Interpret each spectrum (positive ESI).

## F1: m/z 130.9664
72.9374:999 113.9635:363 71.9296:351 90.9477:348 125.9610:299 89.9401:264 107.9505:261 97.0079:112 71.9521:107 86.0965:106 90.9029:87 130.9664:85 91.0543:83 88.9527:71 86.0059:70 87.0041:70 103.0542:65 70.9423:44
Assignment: Likely inorganic or metal-containing ion. It comes off at 3.4 min.

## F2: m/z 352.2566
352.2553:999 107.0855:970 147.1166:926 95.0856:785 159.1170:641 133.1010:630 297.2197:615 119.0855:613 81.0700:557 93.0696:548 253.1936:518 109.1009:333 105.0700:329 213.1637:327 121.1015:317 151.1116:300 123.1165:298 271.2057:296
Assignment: Low-mass fragments fit 151.1116 C10H15O+, 147.1166 C11H15+, 133.1010 C10H13+, 123.1165 C9H15+, 121.1015 C9H13+, 119.0855 C9H11+, 109.1009 C8H13+, 107.0855 C8H11+, 105.0700 C8H9+, 95.0856 C7H11+, 93.0696 C7H9+, 81.0700 C6H9+. No confident formula. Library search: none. It comes off at 3.4 min.

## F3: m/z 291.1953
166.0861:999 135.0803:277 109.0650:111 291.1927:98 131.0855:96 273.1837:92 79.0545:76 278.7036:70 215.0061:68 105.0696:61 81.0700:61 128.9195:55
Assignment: Tentative composition C18H27O3+. Much of the strong signal is not assigned to this ion. It comes off at 3.1 min.

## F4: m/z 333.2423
333.2425:999[C21H33O3+ precursor] 107.0857:134[C8H11+] 145.1008:83[C11H13+] 285.2220:61[C20H29O+ (CH4O2 lost)] 189.1275:59[C13H17O+] 177.1273:55[C12H17O+] 267.2097:53[C20H27+ (CH6O3 lost)] 121.1011:51[C9H13+] 180.0417:43 192.1908:41 96.8748:40 77.9136:39 109.0724:35
Assignment: Likely formula C21H32O3 ([M+H]+, ion C21H33O3+). It comes off at 2.9 min.
Possible structures for C21H32O3 [M+H]+ (probability): Alfaxalone, CC(=O)C1CCC2C3CCC4CC(O)CCC4(C)C3C(=O)CC12C, p=34%; CC1(C)C2=CC(=O)C3C(CCC4(C)C(O)CCC34)C2(C)CCC1O, p=5%; something else, p=61%

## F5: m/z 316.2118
130.0862:999[C6H12NO2+] 316.2145:468[C16H30NO5+ precursor] 112.0757:360[C6H10NO+] 84.0808:267[C5H10N+] 310.7164:82 169.0758:66
Assignment: Likely formula C16H29NO5 ([M+H]+, ion C16H30NO5+). It comes off at 2.8 min.

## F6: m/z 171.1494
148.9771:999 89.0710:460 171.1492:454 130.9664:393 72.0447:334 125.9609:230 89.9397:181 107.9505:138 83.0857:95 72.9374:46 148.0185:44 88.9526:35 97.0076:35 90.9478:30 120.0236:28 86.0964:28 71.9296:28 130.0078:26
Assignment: Tentative composition C9H19N2O+. Much of the strong signal is not assigned to this ion. It comes off at 2.8 min.

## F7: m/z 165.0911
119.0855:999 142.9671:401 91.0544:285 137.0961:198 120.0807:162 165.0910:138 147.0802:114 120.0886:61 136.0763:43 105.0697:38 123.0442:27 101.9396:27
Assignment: Precursor loses H2O to 147.0802, CO to 137.0961, CH2O2 to 119.0855. Low-mass fragments fit 137.0961 C9H13O+, 120.0807 C8H10N+, 119.0855 C9H11+, 91.0544 C7H7+. No confident formula. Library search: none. It comes off at 2.7 min.

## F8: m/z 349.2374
349.2373:999[C21H33O4+ precursor] 301.2156:141[C20H29O2+ (CH4O2 lost)] 283.2051:89[C20H27O+ (CH6O3 lost)] 313.2155:88[C21H29O2+ (2 H2O lost)] 107.0855:83[C8H11+] 295.2051:83[C21H27O+ (3 H2O lost)] 145.1011:68[C11H13+] 159.1168:67[C12H15+] 331.2271:62[C21H31O3+ (H2O lost)] 133.1011:58[C10H13+] 147.1167:58[C11H15+] 241.1949:51[C18H25+] 187.1116:50[C13H15O+] 157.1012:49[C12H13+] 81.0700:45[C6H9+] 131.0852:45[C10H11+] 121.1012:42[C9H13+] 169.1008:41[C13H13+]
Assignment: Tentatively Alfadolone, CC12CC(=O)C3C(CCC4CC(O)CCC43C)C1CCC2C(=O)CO (C21H32O4, [M+H]+). Likely class: Steroids and steroid derivatives. It comes off at 3.4 min.
Possible structures for C21H32O4 [M+H]+ (probability): Alfadolone, CC12CC(=O)C3C(CCC4CC(O)CCC43C)C1CCC2C(=O)CO, p=61%; CC(=O)C1(O)CCC2C3CCC4CC(O)CCC4(C)C3C(=O)CC21C, p=7%; CC12CCCCC1CCC1C2C2CC3(C(O)O2)C(C(=O)CO)CCC13, p=5%; CC12CCC(O)CC1CCC1C2C(=O)CC2(C)C1CCC(=O)C2(C)O, p=4%; something else, p=23%

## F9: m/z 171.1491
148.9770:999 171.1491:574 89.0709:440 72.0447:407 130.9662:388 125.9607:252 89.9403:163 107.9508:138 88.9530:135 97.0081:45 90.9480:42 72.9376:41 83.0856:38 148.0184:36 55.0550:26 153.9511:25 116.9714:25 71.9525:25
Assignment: Tentative composition C9H19N2O+. Much of the strong signal is not assigned to this ion. It comes off at 3.3 min.

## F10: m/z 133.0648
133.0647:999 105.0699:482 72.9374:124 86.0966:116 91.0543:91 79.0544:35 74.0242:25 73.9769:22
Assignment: Precursor loses CO to 105.0699, C2H2O to 91.0543. Low-mass fragments fit 105.0699 C8H9+, 91.0543 C7H7+, 86.0966 C5H12N+, 79.0544 C6H7+. No confident formula. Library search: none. It comes off at 3.3 min.

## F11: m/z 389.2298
389.2298:999[C21H34NaO5+ precursor] 371.2192:294[C21H32NaO4+ (H2O lost)] 372.2225:43
Assignment: Tentatively Arbaprostil, CCCCCC(C)(O)C=CC1C(O)CC(=O)C1CC=CCCCC(=O)O (C21H34O5, [M+Na]+). It comes off at 3.4 min.
Possible structures for C21H34O5 [M+Na]+ (probability): Arbaprostil, CCCCCC(C)(O)C=CC1C(O)CC(=O)C1CC=CCCCC(=O)O, p=65%; Prostaglandin E2 methyl ester, CCCCCC(O)C=CC1C(O)CC(=O)C1CC=CCCCC(=O)OC, p=4%; CCCCCC(O)C=CC1C(CCCCCCC(=O)O)=C(C=O)CC1O, p=3%; something else, p=28%

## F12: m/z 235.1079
235.1076:999[C12H15N2O3+ precursor] 191.0816:726[C10H11N2O2+ (C2H4O lost)] 217.0979:699[C12H13N2O2+ (H2O lost)] 189.1022:229[C11H13N2O+ (CH2O2 lost)] 147.0917:220[C9H11N2+ (C3H4O3 lost)]
Assignment: Likely formula C12H14N2O3 ([M+H]+, ion C12H15N2O3+). A better scan would help confirm this. It comes off at 2.9 min.

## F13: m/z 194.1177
194.1174:999[C11H16NO2+ precursor] 135.0440:575[C8H7O2+ (C3H9N lost)] 58.0656:180[C3H8N+] 133.1011:115[C10H13+ (CH3NO2 lost)] 71.9520:59 135.1167:28[C10H15+ (CHNO2 lost)] 147.1164:26 134.1047:24 107.0491:22 94.0647:18 136.0477:17 111.9676:16 105.0701:15 78.0235:14 112.9788:14 70.0533:11
Assignment: Tentatively (4-carboxyphenyl)methyl-trimethylazanium, C[N+](C)(C)Cc1ccc(C(=O)O)cc1 (C11H16NO2, [M]+). It comes off at 2.7 min.
Possible structures for C11H16NO2 [M]+ (probability): (4-carboxyphenyl)methyl-trimethylazanium, C[N+](C)(C)Cc1ccc(C(=O)O)cc1, p=55%; (3-carboxyphenyl)methyl-trimethylazanium, C[N+](C)(C)Cc1cccc(C(=O)O)c1, p=6%; something else, p=39%

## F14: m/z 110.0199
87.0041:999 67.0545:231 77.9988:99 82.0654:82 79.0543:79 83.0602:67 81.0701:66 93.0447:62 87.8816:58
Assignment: Probably not a sample metabolite as such: magnesium adduct ion, MgC2H4N3O+. A better scan would help confirm this. It comes off at 3.0 min.

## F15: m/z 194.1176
194.1174:999[C11H16NO2+ precursor] 135.0439:658[C8H7O2+ (C3H9N lost)] 58.0656:161[C3H8N+] 71.9521:131 130.9888:66 111.9682:29 136.0472:27 135.0802:26 112.9781:21 129.9792:20 112.9666:17 88.9158:17 107.0489:17 162.7996:17 128.8453:14 92.0499:13
Assignment: Likely formula C11H16NO2 ([M]+, ion C11H16NO2+). It comes off at 3.2 min.
Possible structures for C11H16NO2 [M]+ (probability): (4-carboxyphenyl)methyl-trimethylazanium, C[N+](C)(C)Cc1ccc(C(=O)O)cc1, p=48%; (3-carboxyphenyl)methyl-trimethylazanium, C[N+](C)(C)Cc1cccc(C(=O)O)c1, p=3%; something else, p=49%

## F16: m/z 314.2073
314.2067:999[C15H28N3O4+ precursor] 172.1080:334[C7H14N3O2+] 84.0556:83[C3H6N3+] 84.0804:18[C5H10N+] 96.9685:15 83.1044:13
Assignment: Likely formula C15H27N3O4 ([M+H]+, ion C15H28N3O4+). It comes off at 2.8 min.
Possible structures for C15H27N3O4 [M+H]+ (probability): CC(C)=CCCC(C(=O)O)C1CN(CC(O)CCO)C(=N)N1, p=45%; CC(C)CC1CC(C(=O)O)C2CN(CC(O)CCO)C(=N)N12 (in silico), p=3%; something else, p=52%

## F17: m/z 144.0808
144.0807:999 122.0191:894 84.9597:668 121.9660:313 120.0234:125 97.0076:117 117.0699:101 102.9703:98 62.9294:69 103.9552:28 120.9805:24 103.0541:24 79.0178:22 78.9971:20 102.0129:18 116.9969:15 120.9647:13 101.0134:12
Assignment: Ion formula C10H10N+; adduct and structure open. Possibly formed in the source. Much of the strong signal is not assigned to this ion. It comes off at 3.3 min.

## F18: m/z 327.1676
202.0835:999[C10H13NNaO2+] 148.0732:355[C7H11NNaO+] 327.1688:187[C17H24N2NaO3+ precursor] 203.0868:63 104.8742:46 62.9931:42
Assignment: Tentative composition C17H24N2NaO3+. It comes off at 3.3 min.

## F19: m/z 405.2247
405.2245:999[C21H34NaO6+ precursor] 387.2139:106[C21H32NaO5+ (H2O lost)] 388.2172:11
Assignment: Likely formula C21H34O6 ([M+Na]+, ion C21H34NaO6+). It comes off at 3.0 min.
Possible structures for C21H34O6 [M+Na]+ (probability): Sarcostin, CC(O)C1(O)CCC2(O)C3(O)CC=C4CC(O)CCC4(C)C3CC(O)C12C, p=16%; CC(O)C1(O)CCC2(O)C3CC=C4CC(O)CCC4(C)C3C(O)C2(O)C1C, p=3%; something else, p=81%

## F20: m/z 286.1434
121.0647:999[C8H9O+ (piece *CCc1ccc(O)cc1)] 138.0912:293[C8H12NO+ (piece *NCCc1ccc(O)cc1)] 107.0492:206[C7H7O+ hydroxybenzyl] 286.1419:100[C17H20NO3+ precursor] 93.0699:24 225.0909:21 122.0679:18 267.1006:15 249.0897:11 226.0959:11 153.8298:10
Assignment: Likely 3-(4-hydroxyphenyl)-N-[2-(4-hydroxyphenyl)ethyl]propanamide, O=C(CCc1ccc(O)cc1)NCCc1ccc(O)cc1 (C17H19NO3, [M+H]+). It comes off at 3.3 min.
Possible structures for C17H19NO3 [M+H]+ (probability): 3-(4-hydroxyphenyl)-N-[2-(4-hydroxyphenyl)ethyl]propanamide, O=C(CCc1ccc(O)cc1)NCCc1ccc(O)cc1, p=72%; something else, p=28%

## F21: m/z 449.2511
449.2508:999[C23H38NaO7+ precursor] 431.2410:116[C23H36NaO6+ (H2O lost)] 400.0102:18 316.3294:15 285.1495:14 77.8886:14 353.1517:14 269.8329:14 207.1990:13
Assignment: Tentative composition C23H38NaO7+. A better scan would help confirm this. It comes off at 2.7 min.

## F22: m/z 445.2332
250.1434:999[C14H20NO3+] 267.1697:707[C14H23N2O3+] 72.0810:599[C4H10N+] 137.0596:564[C8H9O2+] 179.0703:192[C10H11O3+] 445.2326:139[C24H33N2O6+ precursor] 251.1471:73 268.1723:25 249.1582:20 92.0082:19 151.0745:18 74.9800:17
Assignment: Tentatively JBIR-94, COc1cc(CCC(=O)NCCCCNC(=O)CCc2ccc(O)c(OC)c2)ccc1O (C24H32N2O6, [M+H]+). It comes off at 3.4 min.
Possible structures for C24H32N2O6 [M+H]+ (probability): JBIR-94, COc1cc(CCC(=O)NCCCCNC(=O)CCc2ccc(O)c(OC)c2)ccc1O, p=70%; something else, p=30%

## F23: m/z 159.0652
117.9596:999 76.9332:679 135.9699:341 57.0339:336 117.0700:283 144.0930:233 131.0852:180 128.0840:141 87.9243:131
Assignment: Likely inorganic or metal-containing ion. A better scan would help confirm this. It comes off at 3.0 min.

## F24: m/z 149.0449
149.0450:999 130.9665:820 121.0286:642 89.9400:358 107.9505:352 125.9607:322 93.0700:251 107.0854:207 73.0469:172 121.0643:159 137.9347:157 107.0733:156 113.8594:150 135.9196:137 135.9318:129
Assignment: No confident formula. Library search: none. It comes off at 2.9 min.

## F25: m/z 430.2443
216.1230:999[C10H18NO4+] 159.0655:274[C7H11O4+ (piece *CCOC(=O)CCC(=O)OC)] 123.1171:256[C9H15+] 115.0391:85[C5H7O3+ (piece *C(=O)CCC(=O)OC)] 430.2440:83[C21H36NO8+ precursor] 403.1187:69 212.2491:68 99.0443:64[C5H7O2+] 87.9778:59
Assignment: Likely COC(=O)CCC(=O)OCCN1C(C)(C)CC(OC(=O)CCC(=O)OC)CC1(C)C (C21H35NO8, [M+H]+). Likely class: Carboxylic acids and derivatives. It comes off at 3.1 min.
Possible structures for C21H35NO8 [M+H]+ (probability): COC(=O)CCC(=O)OCCN1C(C)(C)CC(OC(=O)CCC(=O)OC)CC1(C)C, p=76%; something else, p=24%

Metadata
Organism or sample type: Rattus norvegicus
Instrument: Q Exactive
Method: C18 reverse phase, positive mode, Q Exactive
Setting: site MI
Extract: 50% MeOH
Material: cecum
Data set: CMI - SEED - Cecum Metabolomics
MassIVE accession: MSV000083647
